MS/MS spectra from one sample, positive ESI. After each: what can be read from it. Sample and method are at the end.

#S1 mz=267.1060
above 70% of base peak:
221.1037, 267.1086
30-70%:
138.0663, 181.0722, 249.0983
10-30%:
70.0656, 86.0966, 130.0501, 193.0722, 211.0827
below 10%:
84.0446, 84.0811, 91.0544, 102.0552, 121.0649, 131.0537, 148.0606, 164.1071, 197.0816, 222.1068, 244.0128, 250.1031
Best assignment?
Low-mass fragments fit 138.0663 C6H8N3O+, 130.0501 C5H8NO3+, 91.0544 C7H7+, 86.0966 C5H12N+, 84.0811 C5H10N+, 84.0446 C4H6NO+, 70.0656 C4H8N+. tR 38 s.

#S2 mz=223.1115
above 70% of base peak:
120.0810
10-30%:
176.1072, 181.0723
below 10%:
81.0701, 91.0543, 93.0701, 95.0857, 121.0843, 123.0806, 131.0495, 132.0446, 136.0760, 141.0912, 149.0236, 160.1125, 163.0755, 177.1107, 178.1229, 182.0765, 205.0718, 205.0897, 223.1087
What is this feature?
Low-mass fragments fit 160.1125 C11H14N+, 95.0857 C7H11+, 81.0701 C6H9+. tR 43 s.

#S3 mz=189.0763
above 70% of base peak:
129.0547 [C6H9O3+ (C2H4O2 lost)]
30-70%:
111.0442 [C6H7O2+ (C2H6O3 lost)]
10-30%:
146.0602
below 10%:
55.0548 [C4H7+ (C4H6O5 lost)], 69.0339 [C4H5O+ (C4H8O4 lost)], 69.0703 [C5H9+ (C3H4O5 lost)], 76.0396, 79.0546, 83.0494 [C5H7O+ (C3H6O4 lost)], 83.0858, 97.0650, 97.1014, 107.0493 [C7H7O+ (CH6O4 lost)], 107.0856, 118.0652, 125.0600, 125.0963, 135.0441 [C8H7O2+ (3 H2O lost)], 144.0808, 147.0642, 153.0549, 171.0653
What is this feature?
C8H13O5+; most likely C8H12O5 as [M+H]+. No structure assigned. Confidence 0.71. tR 52 s.
Chance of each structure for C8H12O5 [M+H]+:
2-[(2S,5R)-5-(carboxymethyl)oxolan-2-yl]acetic acid, O=C(O)CC1CCC(CC(=O)O)O1 (41%)
none of these (59%)

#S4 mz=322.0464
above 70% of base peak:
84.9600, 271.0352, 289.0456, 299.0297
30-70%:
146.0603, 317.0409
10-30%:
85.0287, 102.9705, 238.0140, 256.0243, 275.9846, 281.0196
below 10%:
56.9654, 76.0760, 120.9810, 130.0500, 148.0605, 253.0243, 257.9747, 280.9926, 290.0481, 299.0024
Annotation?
Low-mass fragments fit 85.0287 C4H5O2+, 76.0760 C3H10NO+. tR 54 s.

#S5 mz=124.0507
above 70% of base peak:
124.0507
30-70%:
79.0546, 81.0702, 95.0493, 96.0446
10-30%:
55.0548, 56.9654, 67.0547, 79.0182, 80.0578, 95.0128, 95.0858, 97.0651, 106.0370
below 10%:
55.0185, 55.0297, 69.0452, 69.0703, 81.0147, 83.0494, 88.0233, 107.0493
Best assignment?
The ion is C5H6N3O+. May be an in-source fragment. tR 58 s.

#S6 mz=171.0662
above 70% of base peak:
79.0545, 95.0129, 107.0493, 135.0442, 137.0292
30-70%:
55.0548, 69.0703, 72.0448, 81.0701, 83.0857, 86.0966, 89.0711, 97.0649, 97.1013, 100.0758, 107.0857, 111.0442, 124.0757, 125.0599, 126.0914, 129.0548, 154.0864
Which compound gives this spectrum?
Precursor loses 2 H2O to 135.0442, CH2O2 to 125.0599, C2H4O2 to 111.0442, CH2O2 + H2O to 107.0493. Low-mass fragments fit 95.0129 C5H3O2+, 89.0711 C3H9N2O+, 83.0857 C6H11+, 81.0701 C6H9+, 79.0545 C6H7+, 69.0703 C5H9+, 55.0548 C4H7+. tR 64 s.

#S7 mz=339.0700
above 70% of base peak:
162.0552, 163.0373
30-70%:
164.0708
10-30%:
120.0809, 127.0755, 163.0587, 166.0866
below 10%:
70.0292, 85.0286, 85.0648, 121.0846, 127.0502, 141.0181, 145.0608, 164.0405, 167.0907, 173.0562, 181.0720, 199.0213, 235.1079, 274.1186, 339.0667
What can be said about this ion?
Formula candidates: C9H16N4O8P+ (92% of fragment height). Precursor loses C6H8O6 to 163.0373. Low-mass fragments fit 120.0809 C8H10N+. tR 66 s.

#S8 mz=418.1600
above 70% of base peak:
112.0871 [C5H10N3+], 242.1289 [C14H16N3O+ (C6H8O6 lost)]
10-30%:
95.0605 [C5H7N2+], 131.0492 [C9H7O+]
below 10%:
85.0286, 86.0966, 113.0906, 127.0390 [C6H7O3+], 132.0658, 138.0665, 151.0392, 155.1181, 183.1136 [C9H15N2O2+], 188.0706 [C11H10NO2+], 195.0658, 205.0989, 223.0605, 224.1179 [C14H14N3+ (C6H10O7 lost)], 229.1183, 241.0717, 243.1326, 418.1620 [C20H24N3O7+ precursor]
What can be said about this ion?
C20H24N3O7+; most likely C20H23N3O7 as [M+H]+. No structure assigned. Likely class: Organooxygen compounds. Confidence 0.85. tR 73 s.
Chance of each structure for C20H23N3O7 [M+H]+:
O=C(C=Cc1ccccc1)NCCc1cn(C2OC(C(=O)O)C(O)C(O)C2O)cn1 (in silico) (13%)
O=C(C=Cc1ccccc1)NCCc1cncn1C1OC(C(=O)O)C(O)C(O)C1O (in silico) (3%)
none of these (84%)

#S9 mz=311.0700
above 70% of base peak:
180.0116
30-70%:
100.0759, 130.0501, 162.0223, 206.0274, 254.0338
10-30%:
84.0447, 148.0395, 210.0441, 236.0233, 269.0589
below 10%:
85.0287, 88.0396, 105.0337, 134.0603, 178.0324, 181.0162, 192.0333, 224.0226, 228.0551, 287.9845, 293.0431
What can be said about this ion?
Precursor loses C2H2O to 269.0589. Low-mass fragments fit 130.0501 C5H8NO3+, 88.0396 C3H6NO2+, 84.0447 C4H6NO+. tR 88 s.

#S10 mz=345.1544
above 70% of base peak:
93.0700 [C7H9+]
10-30%:
85.0286 [C4H5O2+], 107.0857 [C8H11+], 111.0806 [C7H11O+], 123.1170 [C9H15+], 135.1171 [C10H15+], 141.0182 [C6H5O4+], 151.1120 [C10H15O+ (C6H10O7 lost)]
below 10%:
59.0497 [C3H7O+], 75.0444 [C3H7O2+], 81.0702 [C6H9+], 86.0966, 95.0856 [C7H11+], 105.0700 [C8H9+], 116.0708, 133.1014 [C10H13+], 153.0659, 169.0846, 169.1223 [C10H17O2+ (C6H8O6 lost)], 177.0545 [C10H9O3+ (C6H16O5 lost)], 281.1430, 345.1511 [C16H25O8+ precursor]
What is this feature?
Ion formula probably C16H25O8+. Confidence 0.83. tR 89 s.

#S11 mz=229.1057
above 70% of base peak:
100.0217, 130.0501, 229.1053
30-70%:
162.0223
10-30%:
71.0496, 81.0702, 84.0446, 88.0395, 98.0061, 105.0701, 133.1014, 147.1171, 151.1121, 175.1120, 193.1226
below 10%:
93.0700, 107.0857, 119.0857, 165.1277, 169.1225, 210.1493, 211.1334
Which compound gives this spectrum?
Low-mass fragments fit 151.1121 C10H15O+, 119.0857 C9H11+, 107.0857 C8H11+, 105.0701 C8H9+, 93.0700 C7H9+, 84.0446 C4H6NO+, 81.0702 C6H9+, 71.0496 C4H7O+. tR 115 s.

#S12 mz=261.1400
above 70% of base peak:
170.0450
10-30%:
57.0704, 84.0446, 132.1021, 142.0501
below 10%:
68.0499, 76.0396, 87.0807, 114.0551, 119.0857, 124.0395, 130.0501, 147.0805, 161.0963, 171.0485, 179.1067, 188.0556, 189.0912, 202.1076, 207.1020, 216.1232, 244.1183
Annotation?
Low-mass fragments fit 114.0551 C5H8NO2+, 84.0446 C4H6NO+, 76.0396 C2H6NO2+, 57.0704 C4H9+. tR 117 s.

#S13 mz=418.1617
above 70% of base peak:
242.1291 [C14H16N3O+ (C6H8O6 lost)]
30-70%:
95.0605 [C5H7N2+], 112.0871 [C5H10N3+]
10-30%:
131.0493 [C9H7O+]
below 10%:
85.0287, 114.0662, 132.0530, 138.0665, 141.0184, 161.0964, 189.0912, 207.1018 [C12H15O3+], 224.1185 [C14H14N3+ (C6H10O7 lost)], 225.1115, 243.1326, 308.0435, 418.1603 [C20H24N3O7+ precursor]
Annotation?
C20H24N3O7+; most likely C20H23N3O7 as [M+H]+. No structure assigned. Likely class: Organooxygen compounds. Confidence 0.86. tR 120 s.
Chance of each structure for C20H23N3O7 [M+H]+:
O=C(C=Cc1ccccc1)NCCc1cn(C2OC(C(=O)O)C(O)C(O)C2O)cn1 (in silico) (13%)
O=C(C=Cc1ccccc1)NCCc1cncn1C1OC(C(=O)O)C(O)C(O)C1O (in silico) (3%)
none of these (84%)

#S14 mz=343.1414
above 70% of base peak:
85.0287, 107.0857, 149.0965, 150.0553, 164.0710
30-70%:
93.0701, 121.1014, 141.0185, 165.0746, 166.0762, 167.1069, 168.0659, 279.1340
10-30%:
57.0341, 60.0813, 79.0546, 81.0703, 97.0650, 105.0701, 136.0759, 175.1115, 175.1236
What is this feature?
Formula candidates: C17H19N4O4+ (95% of fragment height). Low-mass fragments fit 149.0965 C10H13O+, 121.1014 C9H13+, 107.0857 C8H11+, 105.0701 C8H9+, 93.0701 C7H9+, 85.0287 C4H5O2+, 81.0703 C6H9+, 79.0546 C6H7+, 60.0813 C3H10N+, 57.0341 C3H5O+. tR 124 s.

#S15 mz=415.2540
above 70% of base peak:
89.0599 [C4H9O2+], 203.1068 [C13H15O2+]
30-70%:
133.0861 [C6H13O3+], 141.0184 [C6H5O4+], 157.1015 [C12H13+], 175.1120 [C12H15O+]
10-30%:
239.1265
below 10%:
85.0286 [C4H5O2+], 87.0442 [C4H7O2+], 99.0440 [C5H7O2+], 103.0391 [C4H7O3+], 117.0700, 119.0856, 145.1015 [C11H13+], 151.0755, 158.1049, 159.0297 [C6H7O5+], 176.1158, 177.1127 [C8H17O4+], 204.1105, 223.0962 [C12H15O4+ (C6H24O6 lost)], 259.0858
What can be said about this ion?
[M+H]+ of C18H38O10, probably Nonaethylene glycol, OCCOCCOCCOCCOCCOCCOCCOCCOCCO. Confidence 0.82. tR 127 s.
Chance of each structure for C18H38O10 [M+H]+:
Nonaethylene glycol, OCCOCCOCCOCCOCCOCCOCCOCCOCCO (82%)
none of these (18%)

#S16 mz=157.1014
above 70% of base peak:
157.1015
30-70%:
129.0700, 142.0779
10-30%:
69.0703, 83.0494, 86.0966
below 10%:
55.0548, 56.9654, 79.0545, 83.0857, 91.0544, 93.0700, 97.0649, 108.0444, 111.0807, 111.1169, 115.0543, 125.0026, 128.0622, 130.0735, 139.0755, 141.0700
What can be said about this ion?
Precursor loses C2H4 to 129.0700. Low-mass fragments fit 141.0700 C11H9+, 129.0700 C10H9+, 115.0543 C9H7+, 79.0545 C6H7+. tR 129 s.

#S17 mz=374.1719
above 70% of base peak:
242.1290 [C14H16N3O+ (C5H8O4 lost)]
10-30%:
95.0605 [C5H7N2+], 112.0870 [C5H10N3+], 131.0493 [C9H7O+], 198.0527 [C9H10O5+•], 374.1728 [C19H24N3O5+ precursor]
below 10%:
85.0286, 114.0664, 135.1169, 138.0663, 153.0912, 197.1154, 199.0557, 224.1186 [C14H14N3+ (C5H10O5 lost)], 243.0895, 243.1321
Identity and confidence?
Ion formula probably C19H24N3O5+. Confidence 0.61. tR 131 s.
Chance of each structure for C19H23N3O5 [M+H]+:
O=C(C=Cc1ccccc1)NCCc1cn(C2OC(CO)C(O)C2O)cn1 (in silico) (9%)
Nc1nc(=O)n(C2OC(CO)C(O)C2O)cc1C=CCCc1ccccc1 (4%)
none of these (87%)

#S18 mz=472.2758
above 70% of base peak:
59.0497 [C3H7O+], 251.1855 [C12H27O5+]
30-70%:
117.0912 [C6H13O2+]
10-30%:
175.1333 [C9H19O3+]
below 10%:
57.0341 [C3H5O+], 85.0288, 87.0443 [C4H7O2+], 89.0598 [C4H9O2+], 103.0391 [C4H7O3+], 111.0440, 130.0654, 133.0859 [C6H13O3+], 135.1016, 141.0184, 144.0446, 159.0291 [C6H7O5+], 165.0911, 252.1883, 255.0906, 295.1514, 299.0786, 447.3467
Identity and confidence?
C20H42NO11+; most likely C20H38O11 as [M+NH4]+. No structure assigned. This scan alone may not settle the call. Confidence 0.78. tR 132 s.

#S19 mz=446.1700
above 70% of base peak:
207.1019 [C12H15O3+]
10-30%:
141.0184 [C6H5O4+], 161.0964 [C11H13O+], 189.0912 [C12H13O2+]
below 10%:
85.0286 [C4H5O2+], 89.0599, 97.0286, 113.0234, 119.0856 [C9H11+], 131.0341, 133.0650, 133.0861, 145.1013, 159.0291 [C6H7O5+], 208.1052, 217.1225, 225.1125 [C12H17O4+], 251.1643, 269.1366, 347.1135, 393.1182, 411.1289
Which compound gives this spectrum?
Ion formula probably C23H25N3NaO5+. This ion alone may not settle the call. Confidence 0.52. tR 138 s.

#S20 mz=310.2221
above 70% of base peak:
59.0497 [C3H7O+], 131.0705 [C6H11O3+ (C8H21NO3 lost)]
10-30%:
103.0755 [C5H11O2+], 117.0912 [C6H13O2+ (C8H19NO4 lost)], 265.1645 [C12H25O6+ (C2H7N lost)]
below 10%:
85.0286, 120.0810, 122.0272, 130.0501, 132.0738, 133.1015, 134.0602, 135.1015, 148.0395, 163.0872, 164.0379, 175.0872, 175.1331 [C9H19O3+ (C5H13NO3 lost)], 180.1019, 189.1125, 191.0703, 219.1597
Identity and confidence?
C14H32NO6+; most likely C14H28O6 as [M+NH4]+. No structure assigned. Confidence 0.84. tR 144 s.

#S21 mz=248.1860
above 70% of base peak:
91.0544 [C7H7+ (C5H19NO4 lost)]
30-70%:
84.0446, 119.0857 [C9H11+ (C3H15NO4 lost)], 129.0659, 130.0501, 136.0759, 185.1176 [C10H17O3+ (C2H9NO lost)]
10-30%:
92.0577, 102.0551, 107.0857 [C8H11+ (C4H15NO4 lost)], 121.1013 [C9H13+ (C3H13NO4 lost)], 125.0963 [C8H13O+ (C4H13NO3 lost)], 135.0806 [C9H11O+ (C3H15NO3 lost)], 148.0465, 149.0964 [C10H13O+ (C2H13NO3 lost)], 159.0921, 163.0756, 167.1069 [C10H15O2+ (C2H11NO2 lost)], 175.1122, 187.1120, 188.0707, 203.1280 [C10H19O4+ (C2H7N lost)]
What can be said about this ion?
Ion formula probably C12H26NO4+. This ion alone may not settle the call. Confidence 0.75. tR 149 s.

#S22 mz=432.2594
above 70% of base peak:
432.2597 [C21H38NO8+ precursor]
30-70%:
255.0653, 256.0688
10-30%:
60.0813, 85.0287 [C4H5O2+], 121.1013 [C9H13+], 159.1171 [C12H15+], 175.1120 [C12H15O+], 193.1225 [C12H17O2+], 211.1331 [C12H19O3+], 337.1651 [C18H25O6+ (C3H13NO2 lost)]
below 10%:
81.0702 [C6H9+], 107.0856 [C8H11+], 131.0857 [C10H11+], 133.1014 [C10H13+], 139.1120 [C9H15O+], 144.1019, 147.1171 [C11H15+], 149.0964 [C10H13O+], 157.1013 [C12H13+], 203.1277 [C10H19O4+], 257.0700
What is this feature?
Ion formula probably C21H38NO8+. This spectrum alone may not be enough to confirm it. Confidence 0.64. tR 149 s.

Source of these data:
Organism: Homo sapiens
MS platform: Q Exactive
This injection: clinical group: healthy; method: C18 positive ESI, Q Exactive; material: urine; extract: methanol
Title: Amerindians UrbanizationGradient
